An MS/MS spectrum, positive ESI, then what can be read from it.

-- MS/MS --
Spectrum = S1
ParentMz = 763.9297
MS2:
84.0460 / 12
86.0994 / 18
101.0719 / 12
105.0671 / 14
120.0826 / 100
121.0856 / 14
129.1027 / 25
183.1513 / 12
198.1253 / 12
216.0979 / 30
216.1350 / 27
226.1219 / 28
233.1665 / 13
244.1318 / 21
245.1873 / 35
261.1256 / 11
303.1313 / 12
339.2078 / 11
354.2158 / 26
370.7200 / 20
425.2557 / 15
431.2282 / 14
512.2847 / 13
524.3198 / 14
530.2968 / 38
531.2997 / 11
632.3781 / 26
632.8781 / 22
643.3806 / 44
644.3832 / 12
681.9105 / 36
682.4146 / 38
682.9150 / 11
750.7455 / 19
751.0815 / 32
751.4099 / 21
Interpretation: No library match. No formula scored well. Low-mass fragments fit 129.1027 C6H13N2O+, 101.0719 C4H9N2O+. RT 271 s.

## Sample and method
Source given for the study: food metagenome
Mass spectrometer: maXis
Preparation in this study: Ethanol extraction of food and beverage samples; C18 reversed-phase UHPLC; Bruker maXis Impact Q-TOF; positive polarity LC-MS/MS with ramped collision energies.
Material: food and beverage
Extract: ethanol
Method: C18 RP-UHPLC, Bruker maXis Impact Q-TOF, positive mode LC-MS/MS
Title: Global Foodomics dataset 3500
MassIVE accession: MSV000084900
